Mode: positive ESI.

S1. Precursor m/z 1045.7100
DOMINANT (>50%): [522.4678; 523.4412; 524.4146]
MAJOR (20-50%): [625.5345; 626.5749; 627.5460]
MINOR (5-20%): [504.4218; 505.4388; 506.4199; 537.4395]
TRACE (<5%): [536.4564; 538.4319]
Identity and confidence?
Best ion formula, uncertain: C52H105N2O14P2+. The selected precursor is its M+2 isotope peak. It comes off at 7.9 min.

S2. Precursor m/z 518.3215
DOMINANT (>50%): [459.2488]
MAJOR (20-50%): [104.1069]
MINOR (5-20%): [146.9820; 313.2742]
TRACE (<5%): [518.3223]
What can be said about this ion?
Probably LPC 16:0, C24H50NO7P, as [M+Na]+. It comes off at 7.6 min.
Fragment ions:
- 518.3223 C24H50NNaO7P+ precursor
- 459.2488 C21H41NaO7P+
- 313.2742 C19H37O3+
- 146.9820 C2H5NaO4P+
- 104.1069 C5H14NO+

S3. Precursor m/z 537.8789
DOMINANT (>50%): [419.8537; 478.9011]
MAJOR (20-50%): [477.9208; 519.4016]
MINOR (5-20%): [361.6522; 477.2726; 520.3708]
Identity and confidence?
Reads as inorganic or metal-containing ion. It comes off at 7.2 min.

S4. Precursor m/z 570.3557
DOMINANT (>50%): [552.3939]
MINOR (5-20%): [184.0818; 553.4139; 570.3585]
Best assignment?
Best ion formula, uncertain: C30H53NO7P+. This scan alone may not settle the call. Much of the strong signal is not assigned to this ion. It comes off at 7.4 min.

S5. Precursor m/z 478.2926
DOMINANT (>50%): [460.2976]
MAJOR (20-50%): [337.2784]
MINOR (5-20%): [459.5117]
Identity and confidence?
Best ion formula, uncertain: C23H45NO7P+. Much of the strong signal is not assigned to this ion. It comes off at 7.2 min.

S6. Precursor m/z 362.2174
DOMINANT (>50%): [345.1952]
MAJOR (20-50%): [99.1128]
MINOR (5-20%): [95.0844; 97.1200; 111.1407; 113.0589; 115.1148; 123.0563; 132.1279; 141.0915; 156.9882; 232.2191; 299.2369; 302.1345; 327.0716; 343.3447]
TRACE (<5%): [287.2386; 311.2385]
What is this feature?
Ion formula C17H32NO7+; adduct and structure open. This scan alone may not settle the call. It comes off at 7.9 min.

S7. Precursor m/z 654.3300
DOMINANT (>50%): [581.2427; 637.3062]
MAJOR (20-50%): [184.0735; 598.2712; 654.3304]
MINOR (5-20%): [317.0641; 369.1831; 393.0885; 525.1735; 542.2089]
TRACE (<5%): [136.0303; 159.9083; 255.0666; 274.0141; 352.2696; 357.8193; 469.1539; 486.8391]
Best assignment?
Best ion formula, uncertain: C33H54NO8P2+. It comes off at 8.0 min.
Fragment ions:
- 654.3304 C33H54NO8P2+ precursor
- 637.3062 C33H51O8P2+
- 598.2712 C29H46NO8P2+
- 581.2427 C29H43O8P2+
- 542.2089 C25H38NO8P2+
- 469.1539 C22H31O7P2+
- 369.1831 C19H30O5P+
- 184.0735 C5H15NO4P+

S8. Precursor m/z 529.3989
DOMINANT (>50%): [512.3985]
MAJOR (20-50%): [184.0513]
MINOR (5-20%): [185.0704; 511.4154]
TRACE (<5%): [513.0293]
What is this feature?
Best ion formula, uncertain: C32H53N2O4+. This scan alone may not settle the call. It comes off at 7.9 min.
Fragment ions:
- 512.3985 C32H52N2O3+•
- 185.0704 C11H9N2O+
- 184.0513 C12H8O2+•

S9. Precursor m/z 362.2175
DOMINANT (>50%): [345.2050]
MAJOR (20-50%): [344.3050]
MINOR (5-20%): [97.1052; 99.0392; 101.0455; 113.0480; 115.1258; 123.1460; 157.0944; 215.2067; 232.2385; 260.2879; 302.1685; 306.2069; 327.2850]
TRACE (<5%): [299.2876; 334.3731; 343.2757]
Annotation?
Ion formula C17H32NO7+; adduct and structure open. This scan alone may not settle the call. It comes off at 7.4 min.

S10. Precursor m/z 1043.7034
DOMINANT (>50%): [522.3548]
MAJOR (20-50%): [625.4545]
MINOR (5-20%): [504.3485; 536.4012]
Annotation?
Best ion formula, uncertain: C52H105N2O14P2+. Much of the strong signal is not assigned to this ion. It comes off at 7.8 min.

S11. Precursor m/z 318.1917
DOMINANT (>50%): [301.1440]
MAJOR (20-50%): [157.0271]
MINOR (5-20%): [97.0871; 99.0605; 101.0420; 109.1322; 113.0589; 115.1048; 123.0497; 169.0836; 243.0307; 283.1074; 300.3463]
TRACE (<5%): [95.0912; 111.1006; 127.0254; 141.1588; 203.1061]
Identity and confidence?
Ion formula C15H28NO6+; adduct and structure open. This scan alone may not settle the call. Much of the strong signal is not assigned to this ion. It comes off at 7.1 min.

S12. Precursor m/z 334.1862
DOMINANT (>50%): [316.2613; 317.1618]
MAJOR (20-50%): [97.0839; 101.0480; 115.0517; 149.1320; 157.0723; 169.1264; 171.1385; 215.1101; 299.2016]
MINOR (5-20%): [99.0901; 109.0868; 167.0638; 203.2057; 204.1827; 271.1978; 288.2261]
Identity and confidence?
Ion formula C15H28NO7+; adduct and structure open. This scan alone may not settle the call. It comes off at 7.2 min.

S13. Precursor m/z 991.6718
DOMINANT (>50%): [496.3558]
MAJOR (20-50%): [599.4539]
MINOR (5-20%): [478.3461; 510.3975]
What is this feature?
Ion formula C48H101N2O14P2+; adduct and structure open. This scan alone may not settle the call. It comes off at 7.7 min.
Fragment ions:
- 599.4539 C34H63O8+
- 496.3558 C28H51NO4P+

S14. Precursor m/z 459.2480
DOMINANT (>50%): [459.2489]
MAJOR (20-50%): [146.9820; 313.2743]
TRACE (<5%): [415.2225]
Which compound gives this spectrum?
[M+Na]+ of C21H41O7P; a weak lead is C=COP(=O)(O)OCC(O)COC(=O)CCCCCCCCCCCCCCC or something close to it. It comes off at 7.6 min.
Ranked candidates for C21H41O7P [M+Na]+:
- C=COP(=O)(O)OCC(O)COC(=O)CCCCCCCCCCCCCCC (0.25)
- CCCCCCCCCCCCCCCC(=O)OCC(O)COP1(=O)OCCO1 (in silico) (0.10)
- something else (0.65)
Fragment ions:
- 459.2489 C21H41NaO7P+ precursor
- 415.2225 C19H37NaO6P+
- 313.2743 C19H37O3+
- 146.9820 C2H5NaO4P+

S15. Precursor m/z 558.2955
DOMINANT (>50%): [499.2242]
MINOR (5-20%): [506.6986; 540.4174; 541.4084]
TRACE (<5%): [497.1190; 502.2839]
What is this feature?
Probably LPC 18:2, C26H50NO7P, as [M+K]+. This ion alone may not settle the call. It comes off at 7.0 min.
Fragment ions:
- 499.2242 C23H41KO7P+

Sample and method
Sample origin: Homo sapiens
MS platform: LTQ Velos ETD
Method: LC-MS/MS lipidomics positive mode
Material: blood plasma
Clinical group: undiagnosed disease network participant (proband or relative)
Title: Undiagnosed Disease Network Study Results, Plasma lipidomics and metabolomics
